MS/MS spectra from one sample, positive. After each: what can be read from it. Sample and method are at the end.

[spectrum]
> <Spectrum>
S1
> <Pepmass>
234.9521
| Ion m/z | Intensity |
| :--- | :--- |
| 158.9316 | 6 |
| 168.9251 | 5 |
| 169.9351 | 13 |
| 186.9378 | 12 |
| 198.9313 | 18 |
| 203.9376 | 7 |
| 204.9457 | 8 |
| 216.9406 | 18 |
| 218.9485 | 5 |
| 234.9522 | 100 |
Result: Likely inorganic or metal-containing ion. Retention time: 3 s.

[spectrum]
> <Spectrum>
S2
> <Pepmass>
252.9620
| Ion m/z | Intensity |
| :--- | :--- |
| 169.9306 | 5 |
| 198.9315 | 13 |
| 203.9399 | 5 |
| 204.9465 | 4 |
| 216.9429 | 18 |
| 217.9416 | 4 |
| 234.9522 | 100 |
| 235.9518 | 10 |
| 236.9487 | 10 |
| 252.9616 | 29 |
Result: Likely inorganic or metal-containing ion. Retention time: 9 s.

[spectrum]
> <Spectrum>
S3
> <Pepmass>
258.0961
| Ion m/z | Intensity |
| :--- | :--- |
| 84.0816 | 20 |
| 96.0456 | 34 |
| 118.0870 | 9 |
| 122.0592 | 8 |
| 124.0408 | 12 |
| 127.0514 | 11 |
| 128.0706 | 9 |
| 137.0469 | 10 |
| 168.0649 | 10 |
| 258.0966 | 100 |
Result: Tentatively Methyl 2-acetamido-2-deoxy-glucopyranoside, COC1OC(CO)C(O)C(O)C1NC(C)=O or a related isomer (C9H17NO6, [M+Na]+). Class: Organooxygen compounds. This ion alone may not settle the call. Retention time: 22 s.
Peak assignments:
- 258.0966 C9H17NNaO6+ precursor
- 128.0706 C6H10NO2+ (loss of C3H7NaO4)
- 124.0408 C6H6NO2+ (loss of C3H11NaO4)
- 118.0870 C5H12NO2+ (loss of C4H5NaO4)
- 96.0456 C5H6NO+ (loss of C4H11NaO5)
- 84.0816 C5H10N+ (loss of C4H7NaO6)

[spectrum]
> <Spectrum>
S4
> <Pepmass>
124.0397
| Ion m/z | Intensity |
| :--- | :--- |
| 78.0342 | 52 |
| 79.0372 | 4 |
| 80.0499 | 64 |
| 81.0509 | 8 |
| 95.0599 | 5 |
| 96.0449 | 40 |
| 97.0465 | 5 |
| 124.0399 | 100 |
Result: [M+H]+ of C6H5NO2, probably nicotinic acid, O=C(O)c1cccnc1. Retention time: 23 s.
Structure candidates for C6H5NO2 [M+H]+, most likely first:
- 89% nicotinic acid, O=C(O)c1cccnc1
- 11% none of these
Peak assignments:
- 124.0399 C6H6NO2+ precursor
- 96.0449 C5H6NO+ (loss of CO)
- 80.0499 C5H6N+ (loss of CO2)
- 78.0342 C5H4N+ (loss of CH2O2)

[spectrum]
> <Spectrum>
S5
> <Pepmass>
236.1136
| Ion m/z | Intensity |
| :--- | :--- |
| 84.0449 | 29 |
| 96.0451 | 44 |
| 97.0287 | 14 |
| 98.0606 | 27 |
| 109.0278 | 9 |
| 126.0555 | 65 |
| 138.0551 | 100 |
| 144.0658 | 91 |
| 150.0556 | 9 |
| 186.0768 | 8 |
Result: Tentatively Methyl 2-acetamido-2-deoxy-glucopyranoside, COC1OC(CO)C(O)C(O)C1NC(C)=O (C9H17NO6, [M+H]+). Class: Organooxygen compounds. Retention time: 27 s.
Structure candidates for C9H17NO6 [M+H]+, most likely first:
- 54% Methyl 2-acetamido-2-deoxy-glucopyranoside, COC1OC(CO)C(O)C(O)C1NC(C)=O
- 12% COC1C(O)C(CO)OC(O)C1NC(C)=O
- 34% none of these
Peak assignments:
- 186.0768 C8H12NO4+ (loss of CH6O2)
- 150.0556 C8H8NO2+ (loss of CH10O4)
- 144.0658 C6H10NO3+ (loss of C3H8O3)
- 138.0551 C7H8NO2+ (loss of C2H10O4)
- 126.0555 C6H8NO2+ (loss of C3H10O4)
- 109.0278 C6H5O2+ (loss of C3H13NO4)
- 98.0606 C5H8NO+ (loss of C4H10O5)
- 97.0287 C5H5O2+ (loss of C4H13NO4)
- 96.0451 C5H6NO+ (loss of C4H12O5)
- 84.0449 C4H6NO+ (loss of C5H12O5)

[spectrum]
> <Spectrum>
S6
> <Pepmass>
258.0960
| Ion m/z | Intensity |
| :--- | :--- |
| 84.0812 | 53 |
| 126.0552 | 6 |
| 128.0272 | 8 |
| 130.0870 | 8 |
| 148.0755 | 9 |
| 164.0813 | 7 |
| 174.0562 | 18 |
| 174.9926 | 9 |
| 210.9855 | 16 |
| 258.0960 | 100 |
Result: Tentatively Methyl 2-acetamido-2-deoxy-glucopyranoside, COC1OC(CO)C(O)C(O)C1NC(C)=O or a related isomer (C9H17NO6, [M+Na]+). Class: Organooxygen compounds. This ion alone may not settle the call. Retention time: 30 s.
Peak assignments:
- 258.0960 C9H17NNaO6+ precursor
- 130.0870 C6H12NO2+ (loss of C3H5NaO4)
- 126.0552 C6H8NO2+ (loss of C3H9NaO4)
- 84.0812 C5H10N+ (loss of C4H7NaO6)

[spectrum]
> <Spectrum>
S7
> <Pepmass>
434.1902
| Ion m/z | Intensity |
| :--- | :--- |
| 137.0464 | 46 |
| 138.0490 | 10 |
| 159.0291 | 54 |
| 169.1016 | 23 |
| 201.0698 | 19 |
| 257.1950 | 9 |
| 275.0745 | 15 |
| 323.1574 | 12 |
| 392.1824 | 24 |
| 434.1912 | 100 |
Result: Likely formula C17H31N5O4S2 ([M+H]+, ion C17H32N5O4S2+). This scan alone may not settle the call. Retention time: 40 s.
Peak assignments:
- 434.1912 C17H32N5O4S2+ precursor
- 392.1824 C15H30N5O3S2+ (loss of C2H2O)
- 275.0745 C12H19O3S2+ (loss of C5H13N5O)
- 169.1016 C13H13+

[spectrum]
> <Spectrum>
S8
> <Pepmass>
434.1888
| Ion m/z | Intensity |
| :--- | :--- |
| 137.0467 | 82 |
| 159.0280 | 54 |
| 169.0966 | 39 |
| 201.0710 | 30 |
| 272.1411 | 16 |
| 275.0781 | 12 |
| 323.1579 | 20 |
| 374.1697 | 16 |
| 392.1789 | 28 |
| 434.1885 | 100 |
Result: Likely formula C17H31N5O4S2 ([M+H]+, ion C17H32N5O4S2+). This scan alone may not settle the call. Retention time: 42 s.
Peak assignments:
- 434.1885 C17H32N5O4S2+ precursor
- 392.1789 C15H30N5O3S2+ (loss of C2H2O)
- 374.1697 C15H28N5O2S2+ (loss of C2H4O2)
- 323.1579 C12H27N4O2S2+ (loss of C5H5NO2)
- 169.0966 C8H13N2O2+

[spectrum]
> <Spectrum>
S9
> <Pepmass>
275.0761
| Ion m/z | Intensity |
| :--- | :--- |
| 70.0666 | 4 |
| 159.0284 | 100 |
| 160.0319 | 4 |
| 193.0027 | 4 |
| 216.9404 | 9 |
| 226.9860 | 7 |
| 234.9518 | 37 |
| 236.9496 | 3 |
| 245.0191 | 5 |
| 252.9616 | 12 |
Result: Tentatively Deoxyinosine, O=c1[nH]cnc2c1ncn2C1CC(O)C(CO)O1 or a related isomer (C10H12N4O4, [M+Na]+). Retention time: 45 s.
Structure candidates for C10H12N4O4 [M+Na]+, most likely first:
- 45% Deoxyinosine, O=c1[nH]cnc2c1ncn2C1CC(O)C(CO)O1
- 55% none of these
Peak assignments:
- 159.0284 C5H4N4NaO+ (loss of C5H8O3)

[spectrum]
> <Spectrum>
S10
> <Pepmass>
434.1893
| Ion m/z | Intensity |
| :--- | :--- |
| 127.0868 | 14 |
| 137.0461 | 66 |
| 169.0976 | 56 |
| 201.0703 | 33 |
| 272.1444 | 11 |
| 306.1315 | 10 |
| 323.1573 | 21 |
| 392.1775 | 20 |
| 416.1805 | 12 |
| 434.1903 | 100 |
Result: Likely formula C17H31N5O4S2 ([M+H]+, ion C17H32N5O4S2+). This scan alone may not settle the call. Retention time: 48 s.
Peak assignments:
- 434.1903 C17H32N5O4S2+ precursor
- 416.1805 C17H30N5O3S2+ (loss of H2O)
- 392.1775 C15H30N5O3S2+ (loss of C2H2O)
- 306.1315 C12H24N3O2S2+ (loss of C5H8N2O2)
- 272.1444 C12H22N3O2S+ (loss of C5H10N2O2S)
- 169.0976 C8H13N2O2+
- 127.0868 C6H11N2O+

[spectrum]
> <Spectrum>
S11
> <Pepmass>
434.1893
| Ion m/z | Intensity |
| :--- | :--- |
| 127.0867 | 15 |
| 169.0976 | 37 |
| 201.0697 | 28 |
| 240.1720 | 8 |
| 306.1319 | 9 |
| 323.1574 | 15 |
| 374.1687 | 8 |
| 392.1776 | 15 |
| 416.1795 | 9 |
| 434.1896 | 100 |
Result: Likely formula C17H31N5O4S2 ([M+H]+, ion C17H32N5O4S2+). Class: Carboxylic acids and derivatives. Retention time: 61 s.
Peak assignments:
- 434.1896 C17H32N5O4S2+ precursor
- 416.1795 C17H30N5O3S2+ (loss of H2O)
- 392.1776 C15H30N5O3S2+ (loss of C2H2O)
- 374.1687 C15H28N5O2S2+ (loss of C2H4O2)
- 306.1319 C12H24N3O2S2+ (loss of C5H8N2O2)
- 240.1720 C12H22N3O2+ (loss of C5H10N2O2S2)
- 169.0976 C8H13N2O2+
- 127.0867 C6H11N2O+

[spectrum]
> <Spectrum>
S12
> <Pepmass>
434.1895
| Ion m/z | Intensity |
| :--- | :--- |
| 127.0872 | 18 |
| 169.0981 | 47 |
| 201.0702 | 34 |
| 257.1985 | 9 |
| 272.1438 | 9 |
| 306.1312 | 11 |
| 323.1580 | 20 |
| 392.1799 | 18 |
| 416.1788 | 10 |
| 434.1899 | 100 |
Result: Likely formula C17H31N5O4S2 ([M+H]+, ion C17H32N5O4S2+). Class: Carboxylic acids and derivatives. Retention time: 63 s.
Peak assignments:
- 434.1899 C17H32N5O4S2+ precursor
- 416.1788 C17H30N5O3S2+ (loss of H2O)
- 392.1799 C15H30N5O3S2+ (loss of C2H2O)
- 323.1580 C12H27N4O2S2+ (loss of C5H5NO2)
- 306.1312 C12H24N3O2S2+ (loss of C5H8N2O2)
- 272.1438 C12H22N3O2S+ (loss of C5H10N2O2S)
- 257.1985 C12H25N4O2+ (loss of C5H7NO2S2)
- 169.0981 C8H13N2O2+
- 127.0872 C6H11N2O+

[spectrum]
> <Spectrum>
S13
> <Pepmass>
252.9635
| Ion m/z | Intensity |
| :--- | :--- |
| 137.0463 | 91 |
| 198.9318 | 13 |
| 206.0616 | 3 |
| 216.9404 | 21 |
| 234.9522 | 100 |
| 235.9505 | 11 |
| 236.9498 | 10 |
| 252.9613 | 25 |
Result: Likely inorganic or metal-containing ion. Retention time: 96 s.

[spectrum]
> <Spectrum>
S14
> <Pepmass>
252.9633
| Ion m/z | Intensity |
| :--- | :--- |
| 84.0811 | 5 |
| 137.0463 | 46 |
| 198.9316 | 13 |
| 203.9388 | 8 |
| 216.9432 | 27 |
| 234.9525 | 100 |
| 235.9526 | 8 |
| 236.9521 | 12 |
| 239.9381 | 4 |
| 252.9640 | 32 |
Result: Likely inorganic or metal-containing ion. Retention time: 97 s.

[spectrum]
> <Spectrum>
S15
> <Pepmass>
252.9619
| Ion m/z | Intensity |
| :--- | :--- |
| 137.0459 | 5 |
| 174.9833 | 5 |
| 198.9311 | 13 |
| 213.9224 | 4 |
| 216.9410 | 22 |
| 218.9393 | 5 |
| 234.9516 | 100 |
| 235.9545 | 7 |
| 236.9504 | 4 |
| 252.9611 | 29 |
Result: Likely inorganic or metal-containing ion. Retention time: 101 s.

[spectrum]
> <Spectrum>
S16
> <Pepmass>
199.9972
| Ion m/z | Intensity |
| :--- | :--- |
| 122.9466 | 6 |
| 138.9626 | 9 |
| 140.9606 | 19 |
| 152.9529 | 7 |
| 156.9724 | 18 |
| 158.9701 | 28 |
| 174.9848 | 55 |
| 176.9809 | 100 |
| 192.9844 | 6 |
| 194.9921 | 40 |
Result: Likely inorganic or metal-containing ion. Retention time: 106 s.

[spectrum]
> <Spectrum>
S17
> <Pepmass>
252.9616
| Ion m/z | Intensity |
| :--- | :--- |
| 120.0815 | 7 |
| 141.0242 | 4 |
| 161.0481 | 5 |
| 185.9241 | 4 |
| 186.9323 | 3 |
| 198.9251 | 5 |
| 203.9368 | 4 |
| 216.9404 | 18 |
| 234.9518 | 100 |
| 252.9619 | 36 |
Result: Likely inorganic or metal-containing ion. Retention time: 108 s.

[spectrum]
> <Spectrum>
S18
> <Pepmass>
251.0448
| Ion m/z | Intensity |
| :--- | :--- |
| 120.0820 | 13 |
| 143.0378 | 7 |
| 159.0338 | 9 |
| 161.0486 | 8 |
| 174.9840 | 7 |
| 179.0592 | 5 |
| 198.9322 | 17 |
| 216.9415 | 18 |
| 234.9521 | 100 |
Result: Likely inorganic or metal-containing ion. Retention time: 112 s.

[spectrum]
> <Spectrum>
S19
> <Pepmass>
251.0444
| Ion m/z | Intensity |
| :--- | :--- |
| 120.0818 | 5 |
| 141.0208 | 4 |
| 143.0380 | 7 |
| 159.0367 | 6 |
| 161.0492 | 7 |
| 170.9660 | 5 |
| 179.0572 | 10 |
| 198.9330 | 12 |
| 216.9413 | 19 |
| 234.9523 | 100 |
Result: Likely inorganic or metal-containing ion. Retention time: 114 s.

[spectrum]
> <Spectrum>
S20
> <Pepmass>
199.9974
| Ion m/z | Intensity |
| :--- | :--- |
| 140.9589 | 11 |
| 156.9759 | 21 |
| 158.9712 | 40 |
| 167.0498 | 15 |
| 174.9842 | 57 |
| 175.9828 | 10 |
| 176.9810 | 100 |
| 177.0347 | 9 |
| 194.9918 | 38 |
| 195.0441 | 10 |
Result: Likely inorganic or metal-containing ion. Retention time: 117 s.

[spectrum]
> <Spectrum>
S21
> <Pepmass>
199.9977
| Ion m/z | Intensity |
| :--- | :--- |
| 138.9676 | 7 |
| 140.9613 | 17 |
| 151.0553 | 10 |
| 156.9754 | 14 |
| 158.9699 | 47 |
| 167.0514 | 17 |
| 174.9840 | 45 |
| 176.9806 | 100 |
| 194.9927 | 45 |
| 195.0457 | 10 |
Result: Likely inorganic or metal-containing ion. Retention time: 121 s.

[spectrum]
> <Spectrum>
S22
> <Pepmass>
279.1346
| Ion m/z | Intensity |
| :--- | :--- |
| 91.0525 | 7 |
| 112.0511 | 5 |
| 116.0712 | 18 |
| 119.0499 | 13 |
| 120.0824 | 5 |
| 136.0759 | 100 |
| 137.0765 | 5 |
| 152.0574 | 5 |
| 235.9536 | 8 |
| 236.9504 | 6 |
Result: [M+H]+ of C14H18N2O4; probably tyrosyl-proline, NC(Cc1ccc(O)cc1)C(=O)N1CCCC1C(=O)O or a near isomer. Retention time: 137 s.
Structure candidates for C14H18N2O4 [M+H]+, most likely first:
- 30% tyrosyl-proline, NC(Cc1ccc(O)cc1)C(=O)N1CCCC1C(=O)O
- 70% none of these
Peak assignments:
- 136.0759 C8H10NO+ (loss of C6H9NO3)
- 120.0824 C8H10N+ (loss of C6H9NO4)
- 119.0499 C8H7O+ (loss of C6H12N2O3)
- 116.0712 C5H10NO2+ (loss of C9H9NO2)
- 91.0525 C7H7+ (loss of C7H12N2O4)

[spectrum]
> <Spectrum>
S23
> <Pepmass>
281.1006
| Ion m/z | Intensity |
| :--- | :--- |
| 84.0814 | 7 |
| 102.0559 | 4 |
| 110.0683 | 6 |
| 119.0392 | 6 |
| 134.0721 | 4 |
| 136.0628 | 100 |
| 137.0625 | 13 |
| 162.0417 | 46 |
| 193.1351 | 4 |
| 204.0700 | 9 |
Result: Tentatively 3-hydroxy-2-(7H-purin-6-ylcarbamoylamino)butanoic acid, CC(O)C(NC(=O)Nc1ncnc2nc[nH]c12)C(=O)O (C10H12N6O4, [M+H]+). Retention time: 156 s.
Structure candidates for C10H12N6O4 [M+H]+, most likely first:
- 62% 3-hydroxy-2-(7H-purin-6-ylcarbamoylamino)butanoic acid, CC(O)C(NC(=O)Nc1ncnc2nc[nH]c12)C(=O)O
- 38% none of these
Peak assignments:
- 162.0417 C6H4N5O+ (loss of C4H9NO3)
- 136.0628 C5H6N5+ (loss of C5H7NO4)
- 134.0721 C7H8N3+ (loss of C3H5N3O4)
- 102.0559 C4H8NO2+ (loss of C6H5N5O2)
- 84.0814 C5H10N+ (loss of C5H3N5O4)

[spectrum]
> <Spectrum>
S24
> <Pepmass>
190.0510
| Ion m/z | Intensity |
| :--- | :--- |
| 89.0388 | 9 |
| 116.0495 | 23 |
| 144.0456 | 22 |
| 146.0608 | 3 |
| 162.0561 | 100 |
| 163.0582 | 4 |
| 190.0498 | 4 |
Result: [M+H]+ of C10H7NO3, probably Kynurenic acid, O=C(O)c1cc(=O)c2ccccc2[nH]1. Class: Quinolines and derivatives. Retention time: 161 s.
Structure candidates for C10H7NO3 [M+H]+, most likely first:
- 79% Kynurenic acid, O=C(O)c1cc(=O)c2ccccc2[nH]1
- 5% 8-hydroxy-2-quinolinecarboxylic acid, O=C(O)c1ccc2cccc(O)c2n1
- 16% none of these
Peak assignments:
- 190.0498 C10H8NO3+ precursor
- 162.0561 C9H8NO2+ (loss of CO)
- 144.0456 C9H6NO+ (loss of CH2O2)
- 116.0495 C8H6N+ (loss of C2H2O3)
- 89.0388 C7H5+ (loss of C3H3NO3)

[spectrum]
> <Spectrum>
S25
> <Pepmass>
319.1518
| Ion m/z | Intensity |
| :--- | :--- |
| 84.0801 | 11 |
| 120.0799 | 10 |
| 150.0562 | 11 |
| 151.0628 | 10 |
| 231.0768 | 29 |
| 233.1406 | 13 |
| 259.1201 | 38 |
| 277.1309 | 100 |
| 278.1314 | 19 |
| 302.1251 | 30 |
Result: Tentative composition C14H19N6O3+. This scan alone may not settle the call. Retention time: 176 s.
Peak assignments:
- 302.1251 C14H16N5O3+ (loss of NH3)
- 277.1309 C13H17N4O3+ (loss of CH2N2)
- 259.1201 C13H15N4O2+ (loss of CH4N2O)
- 233.1406 C12H17N4O+ (loss of C2H2N2O2)
- 231.0768 C12H11N2O3+ (loss of C2H8N4)
- 150.0562 C8H8NO2+ (loss of C6H11N5O)
- 120.0799 C8H10N+ (loss of C6H9N5O3)
- 84.0801 C5H10N+

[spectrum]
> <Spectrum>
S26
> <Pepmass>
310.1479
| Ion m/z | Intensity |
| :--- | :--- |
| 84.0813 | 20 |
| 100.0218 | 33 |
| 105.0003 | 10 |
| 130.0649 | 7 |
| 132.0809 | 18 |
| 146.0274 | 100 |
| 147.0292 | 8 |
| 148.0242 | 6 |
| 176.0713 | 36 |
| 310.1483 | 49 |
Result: Likely formula C16H23NO3S ([M+H]+, ion C16H24NO3S+). Retention time: 179 s.
Structure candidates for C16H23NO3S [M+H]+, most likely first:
- 33% CCC(C)(C)c1ccc(OCC2NC(C(=O)O)CS2)cc1
- 6% Cc1ccc(C(C)(C)C)c(OCC2NC(C(=O)O)CS2)c1
- 61% none of these
Peak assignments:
- 310.1483 C16H24NO3S+ precursor
- 176.0713 C10H10NO2+ (loss of C6H14OS)
- 146.0274 C5H8NO2S+ (loss of C11H16O)
- 132.0809 C9H10N+ (loss of C7H14O3S)
- 130.0649 C9H8N+ (loss of C7H16O3S)
- 105.0003 C3H5O2S+
- 100.0218 C4H6NS+
- 84.0813 C5H10N+

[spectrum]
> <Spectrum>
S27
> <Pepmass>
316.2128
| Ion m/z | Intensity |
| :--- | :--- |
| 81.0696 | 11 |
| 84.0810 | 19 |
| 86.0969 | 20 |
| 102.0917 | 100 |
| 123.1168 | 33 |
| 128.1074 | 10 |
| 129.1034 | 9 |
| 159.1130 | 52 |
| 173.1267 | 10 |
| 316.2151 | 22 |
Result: Likely formula C16H29NO5 ([M+H]+, ion C16H30NO5+). This scan alone may not settle the call. Retention time: 181 s.
Structure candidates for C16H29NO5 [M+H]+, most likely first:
- 9% COC(=O)CCC(=O)OCCN1C(C)(C)CC(O)CC1(C)C
- 3% CC1(C)CC(OC(=O)CCCC(=O)O)CC(C)(C)N1CCO (in silico)
- 88% none of these
Peak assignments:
- 316.2151 C16H30NO5+ precursor
- 128.1074 C7H14NO+ (loss of C9H16O4)
- 123.1168 C9H15+ (loss of C7H15NO5)
- 102.0917 C5H12NO+
- 86.0969 C5H12N+
- 84.0810 C5H10N+
- 81.0696 C6H9+

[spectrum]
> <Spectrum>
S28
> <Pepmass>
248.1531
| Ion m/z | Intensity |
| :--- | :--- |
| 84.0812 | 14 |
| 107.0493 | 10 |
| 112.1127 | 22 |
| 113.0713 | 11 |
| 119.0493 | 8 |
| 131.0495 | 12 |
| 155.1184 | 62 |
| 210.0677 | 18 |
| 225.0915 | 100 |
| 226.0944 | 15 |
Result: Fragments with one fitting formula: 112.1127 C7H14N+, 84.0812 C5H10N+. Retention time: 194 s.

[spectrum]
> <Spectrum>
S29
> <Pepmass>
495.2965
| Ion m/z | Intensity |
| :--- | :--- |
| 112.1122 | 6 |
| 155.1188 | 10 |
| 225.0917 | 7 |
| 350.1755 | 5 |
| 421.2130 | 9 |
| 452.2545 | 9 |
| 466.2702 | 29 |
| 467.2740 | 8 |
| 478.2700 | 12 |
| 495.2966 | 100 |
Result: Likely formula C28H38N4O4 ([M+H]+, ion C28H39N4O4+). Class: Macrolactams. Retention time: 195 s.
Structure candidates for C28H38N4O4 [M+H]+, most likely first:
- 17% O=C1CC2NCCCNCCCCN(CCCN1)C(=O)CCc1ccc(O)c(c1)Oc1ccc2cc1 (in silico)
- 83% none of these
Peak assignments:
- 495.2966 C28H39N4O4+ precursor
- 478.2700 C28H36N3O4+ (loss of NH3)
- 466.2702 C27H36N3O4+ (loss of CH3N)
- 452.2545 C26H34N3O4+ (loss of C2H5N)
- 421.2130 C25H29N2O4+ (loss of C3H10N2)
- 350.1755 C22H24NO3+ (loss of C6H15N3O)
- 225.0917 C15H13O2+
- 155.1188 C8H15N2O+
- 112.1122 C7H14N+

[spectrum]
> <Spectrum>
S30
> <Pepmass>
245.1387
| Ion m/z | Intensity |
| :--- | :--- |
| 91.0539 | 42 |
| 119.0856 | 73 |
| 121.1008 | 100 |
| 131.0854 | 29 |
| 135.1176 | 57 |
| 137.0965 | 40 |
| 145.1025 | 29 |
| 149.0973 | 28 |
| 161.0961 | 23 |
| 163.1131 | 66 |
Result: Fragments with one fitting formula: 135.1176 C10H15+. Candidate ion formulas, none certain: C13H17N4O+ 0.09. Retention time: 206 s.

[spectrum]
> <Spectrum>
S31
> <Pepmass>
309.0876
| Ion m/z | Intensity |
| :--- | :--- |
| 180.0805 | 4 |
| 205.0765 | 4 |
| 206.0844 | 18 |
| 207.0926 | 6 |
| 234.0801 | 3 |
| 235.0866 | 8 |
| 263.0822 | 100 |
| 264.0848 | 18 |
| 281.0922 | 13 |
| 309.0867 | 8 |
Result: [M+H]+ of C17H12N2O4, probably Flazin, O=C(O)c1cc2c([nH]c3ccccc32)c(-c2ccc(CO)o2)n1. Class: Harmala alkaloids. Retention time: 263 s.
Structure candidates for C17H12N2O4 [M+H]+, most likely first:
- 81% Flazin, O=C(O)c1cc2c([nH]c3ccccc32)c(-c2ccc(CO)o2)n1
- 19% none of these
Peak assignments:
- 309.0867 C17H13N2O4+ precursor
- 281.0922 C16H13N2O3+ (loss of CO)
- 263.0822 C16H11N2O2+ (loss of CH2O2)
- 235.0866 C15H11N2O+ (loss of C2H2O3)
- 207.0926 C14H11N2+ (loss of C3H2O4)
- 205.0765 C14H9N2+ (loss of C3H4O4)
- 180.0805 C13H10N+ (loss of C4H3NO4)

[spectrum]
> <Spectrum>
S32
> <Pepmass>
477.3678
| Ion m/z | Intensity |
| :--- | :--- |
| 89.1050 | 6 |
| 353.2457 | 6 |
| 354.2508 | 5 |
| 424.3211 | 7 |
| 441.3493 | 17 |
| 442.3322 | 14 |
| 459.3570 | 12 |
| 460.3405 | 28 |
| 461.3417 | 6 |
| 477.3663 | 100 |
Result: Tentative composition C28H49N2O4+. Retention time: 265 s.
Peak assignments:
- 477.3663 C28H49N2O4+ precursor
- 460.3405 C28H46NO4+ (loss of NH3)
- 459.3570 C28H47N2O3+ (loss of H2O)
- 442.3322 C28H44NO3+ (loss of H2O + NH3)
- 441.3493 C28H45N2O2+ (loss of 2 H2O)
- 424.3211 C28H42NO2+ (loss of 2 H2O + NH3)
- 353.2457 C19H33N2O4+ (loss of C9H16)

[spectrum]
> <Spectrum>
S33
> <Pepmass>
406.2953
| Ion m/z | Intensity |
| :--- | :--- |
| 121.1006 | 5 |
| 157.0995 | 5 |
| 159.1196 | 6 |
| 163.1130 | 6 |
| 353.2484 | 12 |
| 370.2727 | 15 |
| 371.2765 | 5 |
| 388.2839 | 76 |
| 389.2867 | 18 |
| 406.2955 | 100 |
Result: Likely formula C24H39NO4 ([M+H]+, ion C24H40NO4+). Retention time: 266 s.
Structure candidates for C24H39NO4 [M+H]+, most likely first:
- 14% CC(CCC(=O)O)C1CCC2C3NC(=O)CC4CC(O)CCC4(C)C3CCC12C
- 10% CC(CCC(=O)O)C1CCC2C3C(=NO)CC4CC(O)CCC4(C)C3CCC12C
- 4% CC(CCC(=O)O)C1CCC2C3CCC4CC(O)CCC4(C)C3CC(=O)NC12C
- 72% none of these
Peak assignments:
- 406.2955 C24H40NO4+ precursor
- 388.2839 C24H38NO3+ (loss of H2O)
- 370.2727 C24H36NO2+ (loss of 2 H2O)
- 353.2484 C24H33O2+ (loss of 2 H2O + NH3)
- 163.1130 C11H15O+
- 157.0995 C12H13+
- 121.1006 C9H13+

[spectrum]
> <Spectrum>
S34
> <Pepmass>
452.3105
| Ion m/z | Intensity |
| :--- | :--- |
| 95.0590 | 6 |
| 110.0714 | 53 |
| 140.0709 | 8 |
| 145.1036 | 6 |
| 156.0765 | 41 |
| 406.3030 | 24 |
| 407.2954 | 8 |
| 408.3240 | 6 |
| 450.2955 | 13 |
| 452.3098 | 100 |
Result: Likely formula C24H41N3O5 ([M+H]+, ion C24H42N3O5+). Retention time: 275 s.
Structure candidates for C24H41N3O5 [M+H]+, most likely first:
- 22% O=C(O)CCCCCCCCCCCCCCCCC(=O)NC(Cc1cnc[nH]1)C(=O)O (in silico)
- 78% none of these
Peak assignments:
- 452.3098 C24H42N3O5+ precursor
- 408.3240 C23H42N3O3+ (loss of CO2)
- 407.2954 C23H39N2O4+ (loss of CH3NO)
- 406.3030 C23H40N3O3+ (loss of CH2O2)
- 156.0765 C6H10N3O2+
- 140.0709 C7H10NO2+
- 110.0714 C5H8N3+
- 95.0590 C5H7N2+

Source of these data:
Organism or sample type: Mus musculus
Acquired on: maXis
Preparation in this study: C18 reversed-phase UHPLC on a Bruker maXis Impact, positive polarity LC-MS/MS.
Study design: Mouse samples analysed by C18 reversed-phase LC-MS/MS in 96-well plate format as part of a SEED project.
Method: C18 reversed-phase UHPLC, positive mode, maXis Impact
Dataset: SEED - select analysis files
Tags: SEED
MassIVE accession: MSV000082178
